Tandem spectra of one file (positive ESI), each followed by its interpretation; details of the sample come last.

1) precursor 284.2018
105.0342 24 C7H5O+ (loss of C12H21N)
144.0814 5 C10H10N+ (loss of C9H16O)
172.0775 5 C11H10NO+ (loss of C8H16)
173.0846 52
174.0882 9
184.0767 11 C12H10NO+ (loss of C7H16)
186.0935 9 C12H12NO+ (loss of C7H14)
198.0931 7 C13H12NO+ (loss of C6H14)
212.1071 5 C14H14NO+ (loss of C5H12)
284.2018 100 C19H26NO+ precursor
Call: Tentatively 3-methyl-2-[(E)-non-2-enyl]-1H-quinolin-4-one, CCCCCCC=CCc1[nH]c2ccccc2c(=O)c1C (C19H25NO, [M+H]+). Estimated probability 0.52. RT 13.9 min.
Ranked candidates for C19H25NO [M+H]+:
3-methyl-2-[(E)-non-2-enyl]-1H-quinolin-4-one, CCCCCCC=CCc1[nH]c2ccccc2c(=O)c1C 52%
2-methyl-3-[(E)-non-1-enyl]-1H-quinolin-4-one, CCCCCCCC=Cc1c(C)[nH]c2ccccc2c1=O 9%
none of these 39%

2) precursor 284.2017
105.0340 22 C7H5O+ (loss of C12H21N)
130.0656 4 C9H8N+ (loss of C10H18O)
144.0812 9 C10H10N+ (loss of C9H16O)
172.0768 5 C11H10NO+ (loss of C8H16)
173.0843 78
174.0889 10
184.0775 17 C12H10NO+ (loss of C7H16)
186.0929 9 C12H12NO+ (loss of C7H14)
197.0852 4
198.0918 11 C13H12NO+ (loss of C6H14)
200.1078 4 C13H14NO+ (loss of C6H12)
212.1075 6 C14H14NO+ (loss of C5H12)
284.2020 100 C19H26NO+ precursor
Call: Tentatively 3-methyl-2-[(E)-non-2-enyl]-1H-quinolin-4-one, CCCCCCC=CCc1[nH]c2ccccc2c(=O)c1C (C19H25NO, [M+H]+). Class: Quinolines and derivatives. Estimated probability 0.61. RT 13.9 min.
Ranked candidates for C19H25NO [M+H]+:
3-methyl-2-[(E)-non-2-enyl]-1H-quinolin-4-one, CCCCCCC=CCc1[nH]c2ccccc2c(=O)c1C 61%
2-methyl-3-[(Z)-non-2-enyl]-1H-quinolin-4-one, CCCCCCC=CCc1c(C)[nH]c2ccccc2c1=O 6%
none of these 33%

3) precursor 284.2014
105.0340 16 C7H5O+ (loss of C12H21N)
130.0664 3 C9H8N+ (loss of C10H18O)
144.0820 9 C10H10N+ (loss of C9H16O)
172.0768 6 C11H10NO+ (loss of C8H16)
173.0847 77
174.0887 11
184.0770 13 C12H10NO+ (loss of C7H16)
186.0924 12 C12H12NO+ (loss of C7H14)
198.0926 12 C13H12NO+ (loss of C6H14)
200.1080 4 C13H14NO+ (loss of C6H12)
212.1075 8 C14H14NO+ (loss of C5H12)
284.2020 100 C19H26NO+ precursor
Call: Tentatively 3-methyl-2-[(E)-non-2-enyl]-1H-quinolin-4-one, CCCCCCC=CCc1[nH]c2ccccc2c(=O)c1C (C19H25NO, [M+H]+). Class: Quinolines and derivatives. Estimated probability 0.61. RT 13.9 min.
Ranked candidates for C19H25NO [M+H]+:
3-methyl-2-[(E)-non-2-enyl]-1H-quinolin-4-one, CCCCCCC=CCc1[nH]c2ccccc2c(=O)c1C 61%
2-methyl-3-[(Z)-non-2-enyl]-1H-quinolin-4-one, CCCCCCC=CCc1c(C)[nH]c2ccccc2c1=O 6%
none of these 33%

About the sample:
Species: Burkholderia thailandensis
MS platform: impact II
Material: bacterial culture extract
MassIVE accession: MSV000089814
